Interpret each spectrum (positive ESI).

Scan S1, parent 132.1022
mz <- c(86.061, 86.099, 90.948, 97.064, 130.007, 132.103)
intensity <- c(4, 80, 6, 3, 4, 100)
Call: Ion formula C6H14NO2+; adduct and structure open. RT 238 s.

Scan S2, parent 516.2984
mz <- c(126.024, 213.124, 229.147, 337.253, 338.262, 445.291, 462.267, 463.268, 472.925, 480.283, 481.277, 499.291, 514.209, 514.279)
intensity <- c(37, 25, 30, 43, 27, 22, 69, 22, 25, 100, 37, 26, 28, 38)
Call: Mass differences fit 3 H2O to 462.267. Ion formula C26H46NO7S+; adduct and structure open. RT 240 s.

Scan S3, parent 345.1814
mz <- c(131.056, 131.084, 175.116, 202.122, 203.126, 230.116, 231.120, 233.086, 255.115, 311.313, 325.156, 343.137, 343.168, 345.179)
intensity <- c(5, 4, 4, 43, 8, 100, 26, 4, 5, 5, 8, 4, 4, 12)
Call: Ion formula C19H25N2O4+; adduct and structure open. This scan alone may not settle the call. RT 240 s.

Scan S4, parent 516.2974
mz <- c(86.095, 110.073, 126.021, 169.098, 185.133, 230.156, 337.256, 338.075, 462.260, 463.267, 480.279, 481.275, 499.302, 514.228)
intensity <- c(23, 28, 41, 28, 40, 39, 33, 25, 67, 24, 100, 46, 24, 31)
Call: Mass differences fit 2 H2O to 480.279. Ion formula C26H46NO7S+; adduct and structure open. RT 241 s.

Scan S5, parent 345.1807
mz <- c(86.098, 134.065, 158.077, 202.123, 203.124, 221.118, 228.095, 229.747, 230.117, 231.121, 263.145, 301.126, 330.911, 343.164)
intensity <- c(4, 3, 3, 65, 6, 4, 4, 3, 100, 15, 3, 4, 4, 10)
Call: Main product ions: 230.117 C14H16NO2+, 202.123 C13H16NO+. Likely formula C19H24N2O4 ([M+H]+, ion C19H25N2O4+). RT 241 s.
Possible structures for C19H24N2O4 [M+H]+ (probability): 16% CC(C)C(NC(=O)C=Cc1ccccc1)C(=O)N1CCCC1C(=O)O; 7% O=C(O)C1CCCN1C(=O)C1CCCN1C(=O)CCc1ccccc1 (in silico); 77% not listed

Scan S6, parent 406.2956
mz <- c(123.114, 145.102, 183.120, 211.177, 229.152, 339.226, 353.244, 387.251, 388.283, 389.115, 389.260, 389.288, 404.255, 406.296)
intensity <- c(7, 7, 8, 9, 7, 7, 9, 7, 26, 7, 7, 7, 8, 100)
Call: Ion formula probably C24H40NO4+. RT 242 s.

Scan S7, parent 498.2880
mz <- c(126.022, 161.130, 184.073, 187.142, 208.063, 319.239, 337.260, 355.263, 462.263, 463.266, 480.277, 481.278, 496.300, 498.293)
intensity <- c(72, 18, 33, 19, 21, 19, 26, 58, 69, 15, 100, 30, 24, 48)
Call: Unassigned. RT 243 s.

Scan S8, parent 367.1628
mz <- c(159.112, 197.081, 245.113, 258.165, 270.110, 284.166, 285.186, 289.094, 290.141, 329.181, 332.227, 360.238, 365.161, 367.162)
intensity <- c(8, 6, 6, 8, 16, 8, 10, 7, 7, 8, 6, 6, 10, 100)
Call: Ion formula probably C19H24N2NaO4+. This scan alone may not settle the call. RT 243 s.

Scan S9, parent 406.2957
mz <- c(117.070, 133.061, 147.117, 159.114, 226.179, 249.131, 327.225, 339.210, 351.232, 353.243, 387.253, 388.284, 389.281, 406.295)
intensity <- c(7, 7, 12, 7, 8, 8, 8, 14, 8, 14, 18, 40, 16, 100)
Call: Fragment formulas: 388.284 C24H38NO3+, 147.117 C11H15+, 117.070 C9H9+. Ion formula probably C24H40NO4+. RT 243 s.

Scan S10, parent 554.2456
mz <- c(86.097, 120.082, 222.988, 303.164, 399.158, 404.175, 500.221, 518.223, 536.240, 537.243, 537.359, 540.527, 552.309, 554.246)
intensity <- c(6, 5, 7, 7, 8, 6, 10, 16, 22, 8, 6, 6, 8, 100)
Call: By mass alone: 120.082 C8H10N+, 86.097 C5H12N+. RT 244 s.

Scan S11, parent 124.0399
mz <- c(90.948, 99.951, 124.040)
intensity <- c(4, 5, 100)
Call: Ion formula probably C6H6NO2+. This scan alone may not settle the call. RT 244 s.

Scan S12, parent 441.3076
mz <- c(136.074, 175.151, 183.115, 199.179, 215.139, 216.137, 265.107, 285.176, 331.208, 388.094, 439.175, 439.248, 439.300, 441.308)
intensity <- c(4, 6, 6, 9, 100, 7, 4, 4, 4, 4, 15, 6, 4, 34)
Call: Likely formula C22H40N4O5 ([M+H]+, ion C22H41N4O5+). This scan alone may not settle the call. RT 244 s.

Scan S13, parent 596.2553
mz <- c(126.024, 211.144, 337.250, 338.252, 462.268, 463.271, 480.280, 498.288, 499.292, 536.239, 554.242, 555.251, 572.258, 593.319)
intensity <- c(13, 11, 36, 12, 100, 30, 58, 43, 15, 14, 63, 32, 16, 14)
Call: Peaks explained: 536.239 C24H42NO8S2+, 498.288 C26H44NO6S+. Tentatively 3-Sulfocholyltaurine, CC(CCC(=O)NCCS(=O)(=O)O)C1CCC2C3C(O)CC4CC(OS(=O)(=O)O)CCC4(C)C3CC(O)C12C or a related isomer (C26H45NO10S2, [M+H]+). Likely class: Steroids and steroid derivatives. RT 245 s.
Possible structures for C26H45NO10S2 [M+H]+ (probability): 19% 3-Sulfocholyltaurine, CC(CCC(=O)NCCS(=O)(=O)O)C1CCC2C3C(O)CC4CC(OS(=O)(=O)O)CCC4(C)C3CC(O)C12C; 81% not listed

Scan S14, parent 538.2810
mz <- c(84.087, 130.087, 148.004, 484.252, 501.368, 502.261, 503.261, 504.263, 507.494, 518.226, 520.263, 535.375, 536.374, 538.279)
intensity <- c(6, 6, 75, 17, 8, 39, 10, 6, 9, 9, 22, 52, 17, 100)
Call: Mass differences fit 2 H2O to 502.261, 3 H2O to 484.252. Fragment formulas: 148.004 C2H7NNaO3S+, 130.087 C6H12NO2+. Likely formula C26H45NO7S ([M+Na]+, ion C26H45NNaO7S+). RT 246 s.

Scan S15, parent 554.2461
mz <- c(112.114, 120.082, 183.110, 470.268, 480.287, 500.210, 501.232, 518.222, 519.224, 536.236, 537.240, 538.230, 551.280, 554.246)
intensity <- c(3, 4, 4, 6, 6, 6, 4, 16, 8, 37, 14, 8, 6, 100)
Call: Mass differences fit H2O to 536.236. By mass alone: 120.082 C8H10N+. RT 247 s.

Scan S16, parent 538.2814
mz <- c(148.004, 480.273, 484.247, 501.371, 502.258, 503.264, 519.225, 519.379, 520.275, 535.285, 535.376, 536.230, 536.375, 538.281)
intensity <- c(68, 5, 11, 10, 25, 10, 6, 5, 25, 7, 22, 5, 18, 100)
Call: Mass differences fit H2O to 520.275. Assigned ions: 520.275 C26H43NNaO6S+, 148.004 C2H7NNaO3S+. Likely formula C26H45NO7S ([M+Na]+, ion C26H45NNaO7S+). RT 248 s.
Possible structures for C26H45NO7S [M+Na]+ (probability): 10% taurohyocholic acid, CC(CCC(=O)NCCS(=O)(=O)O)C1CCC2C3C(O)C(O)C4CC(O)CCC4(C)C3CCC12C; 3% CC(CCC(=O)NCCS(=O)(=O)O)C1CCC2C3CC(O)C4CC(O)CCC4(C)C3CC(O)C12C; 87% not listed

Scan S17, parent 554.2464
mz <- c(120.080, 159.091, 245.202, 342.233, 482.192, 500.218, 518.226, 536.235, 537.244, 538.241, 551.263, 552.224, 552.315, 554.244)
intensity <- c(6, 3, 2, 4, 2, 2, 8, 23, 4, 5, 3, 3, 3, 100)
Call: Mass differences fit 2 H2O to 518.226, 3 H2O to 500.218. RT 248 s.

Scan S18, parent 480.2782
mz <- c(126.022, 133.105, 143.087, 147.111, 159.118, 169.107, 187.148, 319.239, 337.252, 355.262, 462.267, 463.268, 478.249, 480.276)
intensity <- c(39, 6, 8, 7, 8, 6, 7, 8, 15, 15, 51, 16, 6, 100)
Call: No annotation. RT 249 s.

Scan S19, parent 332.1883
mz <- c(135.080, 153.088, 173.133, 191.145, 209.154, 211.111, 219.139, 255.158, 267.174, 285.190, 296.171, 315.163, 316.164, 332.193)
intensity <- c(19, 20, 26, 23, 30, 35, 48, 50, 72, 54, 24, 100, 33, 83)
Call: Mass differences fit NH3 to 315.163. By mass alone: 173.133 C13H17+. RT 249 s.

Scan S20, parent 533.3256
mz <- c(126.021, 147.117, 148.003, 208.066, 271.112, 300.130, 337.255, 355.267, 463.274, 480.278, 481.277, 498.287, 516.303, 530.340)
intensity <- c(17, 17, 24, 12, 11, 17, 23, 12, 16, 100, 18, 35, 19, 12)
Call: Mass differences fit NH3 to 516.303. Assigned ions: 516.303 C26H46NO7S+, 498.287 C26H44NO6S+, 481.277 C25H41N2O5S+, 480.278 C26H42NO5S+, 463.274 C23H43O7S+, 147.117 C11H15+. Likely formula C26H45NO7S ([M+NH4]+, ion C26H49N2O7S+). RT 250 s.
Possible structures for C26H45NO7S [M+NH4]+ (probability): 10% CC(CCC(=O)NCCS(=O)(=O)O)C1CCC2C3(O)CCC4CC(O)CCC4(C)C3CC(O)C12C; 6% taurohyocholic acid, CC(CCC(=O)NCCS(=O)(=O)O)C1CCC2C3C(O)C(O)C4CC(O)CCC4(C)C3CCC12C; 84% not listed

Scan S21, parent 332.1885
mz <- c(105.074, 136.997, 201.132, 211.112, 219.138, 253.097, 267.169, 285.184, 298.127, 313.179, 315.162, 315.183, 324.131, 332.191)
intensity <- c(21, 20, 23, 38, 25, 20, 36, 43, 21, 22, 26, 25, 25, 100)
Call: Mass differences fit NH3 to 315.162. Ion formula probably C16H30NO4S+. This scan alone may not settle the call. RT 252 s.

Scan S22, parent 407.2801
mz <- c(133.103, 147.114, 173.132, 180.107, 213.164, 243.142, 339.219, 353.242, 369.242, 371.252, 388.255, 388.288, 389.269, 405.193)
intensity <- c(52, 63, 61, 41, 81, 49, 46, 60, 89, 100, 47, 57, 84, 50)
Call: Mass differences fit C5H8 to 339.219. By mass alone: 173.132 C13H17+. RT 252 s.

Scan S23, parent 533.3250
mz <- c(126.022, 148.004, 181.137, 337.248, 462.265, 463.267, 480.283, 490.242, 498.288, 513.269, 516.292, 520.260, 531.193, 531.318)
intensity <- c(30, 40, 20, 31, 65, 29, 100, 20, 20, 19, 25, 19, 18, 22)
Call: Assigned ions: 498.288 C26H44NO6S+, 337.248 C19H33N2O3+, 126.022 C2H8NO3S+. Ion formula probably C26H49N2O7S+. RT 252 s.

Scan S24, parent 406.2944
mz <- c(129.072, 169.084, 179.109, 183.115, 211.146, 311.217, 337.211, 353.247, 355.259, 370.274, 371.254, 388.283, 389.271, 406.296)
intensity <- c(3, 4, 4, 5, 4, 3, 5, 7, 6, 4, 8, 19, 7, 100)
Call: Mass differences fit 2 H2O to 370.274. Ion formula C24H40NO4+; adduct and structure open. RT 253 s.

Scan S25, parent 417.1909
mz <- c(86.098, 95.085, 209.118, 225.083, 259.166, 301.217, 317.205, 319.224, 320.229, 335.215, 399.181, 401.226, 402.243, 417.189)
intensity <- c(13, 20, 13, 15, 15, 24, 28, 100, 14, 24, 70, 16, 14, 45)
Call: Mass differences fit H2O to 399.181. By mass alone: 95.085 C7H11+. RT 253 s.

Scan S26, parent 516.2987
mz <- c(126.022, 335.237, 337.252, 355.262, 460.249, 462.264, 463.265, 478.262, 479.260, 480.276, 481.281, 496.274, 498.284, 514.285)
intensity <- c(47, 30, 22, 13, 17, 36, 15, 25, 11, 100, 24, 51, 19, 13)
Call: Ion formula C26H46NO7S+; adduct and structure open. RT 254 s.

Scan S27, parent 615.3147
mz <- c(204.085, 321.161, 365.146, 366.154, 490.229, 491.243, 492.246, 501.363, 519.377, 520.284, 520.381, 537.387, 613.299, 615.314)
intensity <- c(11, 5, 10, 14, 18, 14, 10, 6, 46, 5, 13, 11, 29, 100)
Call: Likely formula C33H44N4O6 ([M+Na]+, ion C33H44N4NaO6+). RT 255 s.

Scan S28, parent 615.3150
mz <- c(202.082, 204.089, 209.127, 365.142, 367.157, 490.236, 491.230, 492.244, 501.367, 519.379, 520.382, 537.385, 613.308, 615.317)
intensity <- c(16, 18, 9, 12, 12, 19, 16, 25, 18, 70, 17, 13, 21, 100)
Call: Ion formula probably C33H44N4NaO6+. RT 256 s.
Possible structures for C33H44N4O6 [M+Na]+ (probability): 47% Urobilinogen, CCC1=C(C)C(Cc2[nH]c(Cc3[nH]c(CC4NC(=O)C(C)=C4CC)c(C)c3CCC(=O)O)c(CCC(=O)O)c2C)NC1=O; 53% not listed

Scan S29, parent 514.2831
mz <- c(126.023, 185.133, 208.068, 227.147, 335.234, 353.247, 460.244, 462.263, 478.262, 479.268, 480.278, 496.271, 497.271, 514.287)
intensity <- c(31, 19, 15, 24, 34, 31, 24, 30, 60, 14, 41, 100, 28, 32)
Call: Mass differences fit 2 H2O to 478.262. Assigned ions: 478.262 C26H40NO5S+, 353.247 C24H33O2+, 227.147 C13H23OS+, 126.023 C2H8NO3S+. Ion formula probably C26H44NO7S+. RT 257 s.

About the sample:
Organism: Mus musculus
Instrument: maXis
Preparation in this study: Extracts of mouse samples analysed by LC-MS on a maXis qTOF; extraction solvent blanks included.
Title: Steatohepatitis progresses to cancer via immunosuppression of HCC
Tags: HCC, NAFLD, NASH
